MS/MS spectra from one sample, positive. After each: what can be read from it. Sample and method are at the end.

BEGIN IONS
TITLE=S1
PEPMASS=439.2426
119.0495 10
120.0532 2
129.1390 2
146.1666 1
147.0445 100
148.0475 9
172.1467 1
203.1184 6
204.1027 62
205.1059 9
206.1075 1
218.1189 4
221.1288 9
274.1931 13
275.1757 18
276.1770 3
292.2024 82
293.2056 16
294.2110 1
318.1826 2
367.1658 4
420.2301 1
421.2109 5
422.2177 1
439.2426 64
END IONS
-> [M+H]+ of C25H31N3O4; a weak lead is Dicoumaroyl Spermidine, O=C(C=Cc1ccc(O)cc1)NCCCCNCCCNC(=O)C=Cc1ccc(O)cc1 or something close to it. What was isolated is the M+1 isotope of that ion. Retention time: 166 s.

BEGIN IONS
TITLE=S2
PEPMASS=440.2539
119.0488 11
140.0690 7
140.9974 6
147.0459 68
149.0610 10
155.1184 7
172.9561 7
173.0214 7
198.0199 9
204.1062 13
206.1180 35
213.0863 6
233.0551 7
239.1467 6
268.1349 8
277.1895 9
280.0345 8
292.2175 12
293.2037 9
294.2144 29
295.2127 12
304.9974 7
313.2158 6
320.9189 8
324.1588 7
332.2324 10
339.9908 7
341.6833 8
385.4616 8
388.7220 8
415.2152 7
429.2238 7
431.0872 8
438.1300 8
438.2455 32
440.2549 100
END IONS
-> The ion is C25H34N3O4+. This scan alone may not settle the call. Retention time: 153 s.

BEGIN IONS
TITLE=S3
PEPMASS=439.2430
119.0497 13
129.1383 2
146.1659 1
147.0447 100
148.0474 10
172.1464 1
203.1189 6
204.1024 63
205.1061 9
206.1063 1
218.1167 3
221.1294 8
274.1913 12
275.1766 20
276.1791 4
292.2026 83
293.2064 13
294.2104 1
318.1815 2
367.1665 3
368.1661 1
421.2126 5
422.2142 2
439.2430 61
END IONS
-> [M+H]+ of C25H31N3O4; probably Dicoumaroyl Spermidine, O=C(C=Cc1ccc(O)cc1)NCCCCNCCCNC(=O)C=Cc1ccc(O)cc1 or a near isomer. What was isolated is the M+1 isotope of that ion. Retention time: 167 s.

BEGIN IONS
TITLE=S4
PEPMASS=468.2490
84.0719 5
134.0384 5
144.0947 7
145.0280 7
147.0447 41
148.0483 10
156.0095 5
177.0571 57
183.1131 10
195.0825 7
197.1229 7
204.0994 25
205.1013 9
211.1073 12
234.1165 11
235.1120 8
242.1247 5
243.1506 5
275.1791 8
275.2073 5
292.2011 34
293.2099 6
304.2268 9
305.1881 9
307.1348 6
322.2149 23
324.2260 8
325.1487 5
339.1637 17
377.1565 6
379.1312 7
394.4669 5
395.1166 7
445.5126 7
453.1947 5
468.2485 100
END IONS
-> [M+H]+ of C26H33N3O5; a weak lead is COc1cc(C=CC(=O)NCCCCNCCCNC(=O)C=Cc2ccc(O)cc2)ccc1O or something close to it. Retention time: 166 s.
Candidates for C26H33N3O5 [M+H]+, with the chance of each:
- 0.36 COc1cc(C=CC(=O)NCCCCNCCCNC(=O)C=Cc2ccc(O)cc2)ccc1O
- 0.14 COc1cc(C=CC(=O)NCCCNCCCCNC(=O)C=Cc2ccc(O)cc2)ccc1O
- 0.09 COc1cc(C=CC(=O)N(CCCN)CCCCNC(=O)C=Cc2ccc(O)cc2)ccc1O
- 0.06 COc1cc(C=CC(=O)NCCCN(CCCCN)C(=O)C=Cc2ccc(O)cc2)ccc1O
- 0.05 COc1cc(C=CC(=O)NCCCCN(CCCN)C(=O)C=Cc2ccc(O)cc2)ccc1O
- 0.30 none of these
Annotated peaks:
- 145.0280 C9H5O2+
- 147.0447 C9H7O2+
- 183.1131 C9H15N2O2+
- 211.1073 C10H15N2O3+
- 235.1120 C17H15O+
- 243.1506 C15H19N2O+
- 275.1791 C21H23+ loss of C5H11N3O5
- 292.2011 C16H26N3O2+ loss of C10H8O3
- 304.2268 C19H30NO2+ loss of C7H4N2O3
- 307.1348 C20H19O3+ loss of C6H15N3O2
- 468.2485 precursor

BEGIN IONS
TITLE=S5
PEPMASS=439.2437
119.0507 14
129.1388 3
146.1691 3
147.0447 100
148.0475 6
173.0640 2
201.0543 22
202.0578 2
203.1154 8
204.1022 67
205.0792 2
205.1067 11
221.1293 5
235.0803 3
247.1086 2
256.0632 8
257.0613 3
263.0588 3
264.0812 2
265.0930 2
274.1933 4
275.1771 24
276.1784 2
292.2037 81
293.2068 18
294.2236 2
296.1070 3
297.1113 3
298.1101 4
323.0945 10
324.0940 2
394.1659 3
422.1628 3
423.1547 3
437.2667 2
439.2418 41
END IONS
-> [M+H]+ of C25H31N3O4; a weak lead is Dicoumaroyl Spermidine, O=C(C=Cc1ccc(O)cc1)NCCCCNCCCNC(=O)C=Cc1ccc(O)cc1 or something close to it. What was isolated is the M+1 isotope of that ion. Retention time: 163 s.

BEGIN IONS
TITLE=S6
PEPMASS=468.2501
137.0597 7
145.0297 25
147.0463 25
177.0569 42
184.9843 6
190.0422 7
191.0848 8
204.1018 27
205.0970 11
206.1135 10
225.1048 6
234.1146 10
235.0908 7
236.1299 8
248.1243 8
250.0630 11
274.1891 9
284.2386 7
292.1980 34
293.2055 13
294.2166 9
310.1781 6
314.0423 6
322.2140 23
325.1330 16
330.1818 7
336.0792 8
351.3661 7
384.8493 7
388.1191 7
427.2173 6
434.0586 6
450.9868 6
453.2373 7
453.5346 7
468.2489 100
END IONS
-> [M+H]+ of C26H33N3O5; a weak lead is COc1cc(C=CC(=O)NCCCCNCCCNC(=O)C=Cc2ccc(O)cc2)ccc1O or something close to it. Retention time: 165 s.
Candidates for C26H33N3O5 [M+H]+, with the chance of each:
- 0.24 COc1cc(C=CC(=O)NCCCCNCCCNC(=O)C=Cc2ccc(O)cc2)ccc1O
- 0.12 COc1cc(C=CC(=O)N(CCCCN)CCCNC(=O)C=Cc2ccc(O)cc2)ccc1O
- 0.10 COc1cc(C=CC(=O)N(CCCN)CCCCNC(=O)C=Cc2ccc(O)cc2)ccc1O
- 0.06 COc1cc(C=CC(=O)NCCCN(CCCCN)C(=O)C=Cc2ccc(O)cc2)ccc1O
- 0.06 COc1cc(C=CC(=O)NCCCCN(CCCN)C(=O)C=Cc2ccc(O)cc2)ccc1O
- 0.42 none of these
Annotated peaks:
- 137.0597 C8H9O2+
- 145.0297 C9H5O2+
- 191.0848 C15H11+
- 204.1018 C12H14NO2+
- 205.0970 C11H13N2O2+
- 206.1135 C7H16N3O4+
- 236.1299 C13H18NO3+
- 248.1243 C9H18N3O5+
- 284.2386 C20H30N+ loss of C6H4N2O5
- 294.2166 C16H28N3O2+ loss of C10H6O3
- 322.2140 C17H28N3O3+ loss of C9H6O2
- 330.1818 C18H24N3O3+ loss of C8H10O2
- 468.2489 precursor

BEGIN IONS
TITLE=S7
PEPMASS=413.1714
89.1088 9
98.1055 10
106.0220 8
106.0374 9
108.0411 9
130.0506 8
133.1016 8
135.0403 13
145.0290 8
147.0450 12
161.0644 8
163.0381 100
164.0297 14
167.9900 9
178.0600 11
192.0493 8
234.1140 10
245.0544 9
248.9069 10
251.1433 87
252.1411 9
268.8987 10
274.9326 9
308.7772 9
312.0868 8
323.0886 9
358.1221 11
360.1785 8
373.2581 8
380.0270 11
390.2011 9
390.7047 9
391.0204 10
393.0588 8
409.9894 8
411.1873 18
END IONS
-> Ion C22H25N2O6+, likely [M+H]+ of C22H24N2O6; structure open. Retention time: 176 s.
Candidates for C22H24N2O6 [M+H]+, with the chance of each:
- 0.22 O=C(C=Cc1ccc(O)c(O)c1)NCCCC(NC(=O)Cc1ccccc1)C(=O)O
- 0.21 Dicaffeoylputrescine, O=C(C=Cc1ccc(O)c(O)c1)NCCCCNC(=O)C=Cc1ccc(O)c(O)c1
- 0.04 NCCCCN(C(=O)C=Cc1ccc(O)c(O)c1)C(=O)C=Cc1ccc(O)c(O)c1
- 0.53 none of these
Annotated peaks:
- 130.0506 C5H8NO3+
- 133.1016 C10H13+
- 135.0403 C3H7N2O4+
- 145.0290 C9H5O2+
- 147.0450 C9H7O2+
- 163.0381 C9H7O3+
- 192.0493 C6H10NO6+
- 234.1140 C13H16NO3+ loss of C9H9NO3
- 245.0544 C12H9N2O4+ loss of C10H16O2
- 251.1433 C18H19O+ loss of C4H6N2O5
- 312.0868 C17H14NO5+ loss of C5H11NO

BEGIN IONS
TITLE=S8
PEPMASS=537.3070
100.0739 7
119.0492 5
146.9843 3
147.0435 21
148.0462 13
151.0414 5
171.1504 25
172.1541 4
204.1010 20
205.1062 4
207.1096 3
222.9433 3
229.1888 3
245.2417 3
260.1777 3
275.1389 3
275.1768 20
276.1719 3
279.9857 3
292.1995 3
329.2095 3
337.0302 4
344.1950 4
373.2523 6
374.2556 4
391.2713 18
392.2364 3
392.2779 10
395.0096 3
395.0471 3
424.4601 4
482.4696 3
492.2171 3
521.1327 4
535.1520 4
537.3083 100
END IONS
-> Ion formula probably C30H41N4O5+. Retention time: 172 s.
Annotated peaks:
- 119.0492 C8H7O+
- 147.0435 C9H7O2+
- 171.1504 C9H19N2O+
- 204.1010 C12H14NO2+
- 207.1096 C6H15N4O4+
- 275.1389 C15H19N2O3+
- 275.1768 C16H23N2O2+
- 276.1719 C15H22N3O2+
- 344.1950 C19H26N3O3+ loss of C11H15NO2
- 373.2523 C27H33O+ loss of C3H8N4O4
- 391.2713 C21H35N4O3+ loss of C9H6O2
- 537.3083 precursor

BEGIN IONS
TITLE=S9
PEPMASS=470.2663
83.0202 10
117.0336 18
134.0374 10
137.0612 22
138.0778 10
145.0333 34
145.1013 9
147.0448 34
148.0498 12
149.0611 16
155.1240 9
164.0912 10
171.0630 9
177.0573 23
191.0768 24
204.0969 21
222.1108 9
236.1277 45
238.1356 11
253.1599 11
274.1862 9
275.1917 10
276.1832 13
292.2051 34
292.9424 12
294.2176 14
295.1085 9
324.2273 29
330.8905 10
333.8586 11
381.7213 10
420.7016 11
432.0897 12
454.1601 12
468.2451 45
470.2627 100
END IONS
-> Ion C26H36N3O5+, likely [M+H]+ of C26H35N3O5; structure open. This scan alone may not settle the call. Retention time: 163 s.
Annotated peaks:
- 117.0336 C8H5O+
- 145.1013 C11H13+
- 147.0448 C9H7O2+
- 164.0912 C6H14NO4+
- 204.0969 C7H14N3O4+
- 222.1108 C12H16NO3+
- 236.1277 C13H18NO3+
- 253.1599 C18H21O+
- 292.2051 C21H26N+ loss of C5H10N2O5
- 294.2176 C16H28N3O2+ loss of C10H8O3
- 295.1085 C17H15N2O3+ loss of C9H21NO2
- 324.2273 C17H30N3O3+ loss of C9H6O2
- 470.2627 precursor

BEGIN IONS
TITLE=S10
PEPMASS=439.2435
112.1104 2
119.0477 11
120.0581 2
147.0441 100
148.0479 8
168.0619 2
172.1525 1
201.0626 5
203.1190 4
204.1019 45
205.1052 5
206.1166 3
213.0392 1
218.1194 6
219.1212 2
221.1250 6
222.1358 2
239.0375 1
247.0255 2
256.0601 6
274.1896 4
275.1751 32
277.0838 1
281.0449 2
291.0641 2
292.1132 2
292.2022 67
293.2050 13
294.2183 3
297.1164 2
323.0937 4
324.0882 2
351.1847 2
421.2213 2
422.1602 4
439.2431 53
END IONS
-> [M+H]+ of C25H31N3O4; probably Dicoumaroyl Spermidine, O=C(C=Cc1ccc(O)cc1)NCCCCNCCCNC(=O)C=Cc1ccc(O)cc1 or a near isomer. What was isolated is the M+1 isotope of that ion. Retention time: 162 s.

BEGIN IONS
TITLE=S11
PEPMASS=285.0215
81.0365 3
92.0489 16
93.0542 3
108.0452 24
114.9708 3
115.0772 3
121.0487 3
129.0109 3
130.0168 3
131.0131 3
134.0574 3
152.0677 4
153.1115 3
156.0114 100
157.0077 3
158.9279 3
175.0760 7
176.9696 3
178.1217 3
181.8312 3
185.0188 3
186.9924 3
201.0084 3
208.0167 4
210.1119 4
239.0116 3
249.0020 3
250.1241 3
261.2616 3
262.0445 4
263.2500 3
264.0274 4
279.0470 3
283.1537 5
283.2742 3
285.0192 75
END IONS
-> Tentatively Sulfaclozine, Nc1ccc(S(=O)(=O)Nc2cncc(Cl)n2)cc1 (C10H9ClN4O2S, [M+H]+). Likely class: Benzene and substituted derivatives. This scan alone may not settle the call. Retention time: 152 s.
Candidates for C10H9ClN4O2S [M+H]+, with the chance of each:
- 0.52 Sulfaclozine, Nc1ccc(S(=O)(=O)Nc2cncc(Cl)n2)cc1
- 0.34 Sulfachloropyridazine, Nc1ccc(S(=O)(=O)Nc2ccc(Cl)nn2)cc1
- 0.14 none of these
Annotated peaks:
- 92.0489 C6H6N+ loss of C4H4ClN3O2S
- 108.0452 C6H6NO+ loss of C4H4ClN3OS
- 156.0114 C6H6NO2S+ loss of C4H4ClN3
- 285.0192 precursor

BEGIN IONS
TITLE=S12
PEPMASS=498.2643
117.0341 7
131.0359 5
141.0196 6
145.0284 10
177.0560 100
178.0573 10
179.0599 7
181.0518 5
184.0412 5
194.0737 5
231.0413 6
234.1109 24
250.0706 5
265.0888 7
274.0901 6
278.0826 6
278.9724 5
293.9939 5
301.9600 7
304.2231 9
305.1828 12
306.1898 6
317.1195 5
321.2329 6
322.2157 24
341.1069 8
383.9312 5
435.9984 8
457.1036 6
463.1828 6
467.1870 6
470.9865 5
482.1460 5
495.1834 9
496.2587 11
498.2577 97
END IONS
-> [M+H]+ of C27H35N3O6; probably Di-feruloyl-spermidine, COc1cc(C=CC(=O)NCCCCNCCCNC(=O)C=Cc2ccc(O)c(OC)c2)ccc1O or a near isomer. This scan alone may not settle the call. Retention time: 175 s.
Candidates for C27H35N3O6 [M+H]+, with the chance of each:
- 0.38 Di-feruloyl-spermidine, COc1cc(C=CC(=O)NCCCCNCCCNC(=O)C=Cc2ccc(O)c(OC)c2)ccc1O
- 0.11 COc1cc(C=CC(=O)NCCCN(CCCCN)C(=O)C=Cc2ccc(O)c(OC)c2)ccc1O
- 0.06 COc1cc(C=CC(=O)NCCCCN(CCCN)C(=O)C=Cc2ccc(O)c(OC)c2)ccc1O
- 0.04 COc1cc(C=CC(=O)N(CCCCNCCCN)C(=O)C=Cc2ccc(O)c(OC)c2)ccc1O
- 0.41 none of these
Annotated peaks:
- 117.0341 C8H5O+
- 141.0196 C6H5O4+
- 145.0284 C9H5O2+
- 177.0560 C10H9O3+
- 231.0413 C11H7N2O4+
- 234.1109 C13H16NO3+
- 250.0706 C12H12NO5+
- 278.0826 C17H12NO3+
- 306.1898 C14H28NO6+ loss of C13H8N2
- 321.2329 C22H29N2+ loss of C5H7NO6
- 322.2157 C22H28NO+ loss of C5H8N2O5
- 498.2577 precursor

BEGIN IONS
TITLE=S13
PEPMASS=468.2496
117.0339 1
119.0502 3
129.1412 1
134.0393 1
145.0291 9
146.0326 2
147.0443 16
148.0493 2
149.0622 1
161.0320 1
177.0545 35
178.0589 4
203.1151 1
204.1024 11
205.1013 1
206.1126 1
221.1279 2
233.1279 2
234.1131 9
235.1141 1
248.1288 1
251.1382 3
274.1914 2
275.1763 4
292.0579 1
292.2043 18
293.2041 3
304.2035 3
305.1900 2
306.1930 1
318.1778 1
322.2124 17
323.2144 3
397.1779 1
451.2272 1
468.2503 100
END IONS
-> [M+H]+ of C26H33N3O5; a weak lead is COc1cc(C=CC(=O)NCCCCN(CCCN)C(=O)C=Cc2ccc(O)cc2)ccc1O or something close to it. Likely class: Cinnamic acids and derivatives. Retention time: 171 s.
Candidates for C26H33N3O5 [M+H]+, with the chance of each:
- 0.12 COc1cc(C=CC(=O)NCCCCN(CCCN)C(=O)C=Cc2ccc(O)cc2)ccc1O
- 0.11 COc1cc(C=CC(=O)NCCCCNCCCNC(=O)C=Cc2ccc(O)cc2)ccc1O
- 0.10 COc1cc(C=CC(=O)N(CCCCN)CCCNC(=O)C=Cc2ccc(O)cc2)ccc1O
- 0.05 COc1cc(C=CC(=O)NCCCNCCCCNC(=O)C=Cc2ccc(O)cc2)ccc1O
- 0.62 none of these
Annotated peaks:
- 119.0502 C8H7O+
- 145.0291 C9H5O2+
- 147.0443 C9H7O2+
- 177.0545 C10H9O3+
- 204.1024 C12H14NO2+
- 221.1279 C12H17N2O2+
- 233.1279 C13H17N2O2+
- 234.1131 C13H16NO3+
- 251.1382 C13H19N2O3+
- 274.1914 C16H24N3O+ loss of C10H10O4
- 275.1763 C16H23N2O2+ loss of C10H11NO3
- 305.1900 C22H25O+ loss of C4H9N3O4
- 322.2124 C17H28N3O3+ loss of C9H6O2
- 468.2503 precursor

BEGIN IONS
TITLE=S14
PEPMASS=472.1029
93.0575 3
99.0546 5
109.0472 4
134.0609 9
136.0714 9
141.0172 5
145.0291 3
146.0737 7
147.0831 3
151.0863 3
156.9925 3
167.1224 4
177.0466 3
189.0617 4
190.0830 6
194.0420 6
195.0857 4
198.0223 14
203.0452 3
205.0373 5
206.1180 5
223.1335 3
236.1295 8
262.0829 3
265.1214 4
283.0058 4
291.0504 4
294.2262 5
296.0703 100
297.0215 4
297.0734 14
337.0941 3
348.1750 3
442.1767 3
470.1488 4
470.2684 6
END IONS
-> Ion C18H22N3O10S+, likely [M+H]+ of C18H21N3O10S; structure open. This scan alone may not settle the call. Retention time: 156 s.
Candidates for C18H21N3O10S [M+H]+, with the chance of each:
- 0.15 CC(=O)Nc1ccc(S(=O)(=O)N(c2cc(C)on2)C2OC(C(=O)O)C(O)C(O)C2O)cc1 (in silico)
- 0.03 CC(=O)Nc1ccc(S(=O)(=O)Nc2cc(CC3OC(C(=O)O)C(O)C(O)C3O)on2)cc1 (in silico)
- 0.82 none of these
Annotated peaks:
- 99.0546 C4H7N2O+
- 134.0609 C8H8NO+
- 136.0714 C3H10N3O3+
- 146.0737 C5H12N3S+
- 190.0830 C6H12N3O4+
- 195.0857 C7H15O6+
- 198.0223 C8H8NO3S+
- 206.1180 C12H16NO2+
- 236.1295 C13H18NO3+
- 296.0703 C12H14N3O4S+ loss of C6H8O6
- 297.0215 C16H9O4S+ loss of C2H13N3O6

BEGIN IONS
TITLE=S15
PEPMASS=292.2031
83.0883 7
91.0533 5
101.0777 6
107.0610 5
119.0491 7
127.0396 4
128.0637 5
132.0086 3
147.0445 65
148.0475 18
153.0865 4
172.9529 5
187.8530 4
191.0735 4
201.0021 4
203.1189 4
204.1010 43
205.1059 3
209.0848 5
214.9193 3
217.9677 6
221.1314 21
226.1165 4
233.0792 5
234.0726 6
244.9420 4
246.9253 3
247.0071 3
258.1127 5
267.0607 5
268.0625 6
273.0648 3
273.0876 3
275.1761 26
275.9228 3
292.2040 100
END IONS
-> Ion formula probably C16H26N3O2+. May be an in-source fragment. Retention time: 165 s.
Annotated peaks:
- 91.0533 C7H7+
- 107.0610 C6H7N2+ loss of C10H19NO2
- 119.0491 C8H7O+ loss of C8H19N3O
- 147.0445 C9H7O2+ loss of C7H19N3
- 203.1189 C12H15N2O+ loss of C4H11NO
- 204.1010 C12H14NO2+ loss of C4H12N2
- 275.1761 C16H23N2O2+ loss of NH3
- 292.2040 precursor

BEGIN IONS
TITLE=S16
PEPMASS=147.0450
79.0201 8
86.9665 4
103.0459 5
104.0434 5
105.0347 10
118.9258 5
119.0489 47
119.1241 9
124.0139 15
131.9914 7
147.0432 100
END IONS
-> Ion formula probably C9H7O2+. May be an in-source fragment. Retention time: 166 s.
Annotated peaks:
- 105.0347 C7H5O+ loss of C2H2O
- 119.0489 C8H7O+ loss of CO
- 147.0432 precursor

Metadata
Organism: Homo sapiens
Acquired on: impact
Extract: ethanol-water (9:1)
Material: feces
Time: day 12
Clinical group: healthy
Method: C18 reverse phase, ESI positive, Maxis Impact HD
Study: Malawi Legume Study
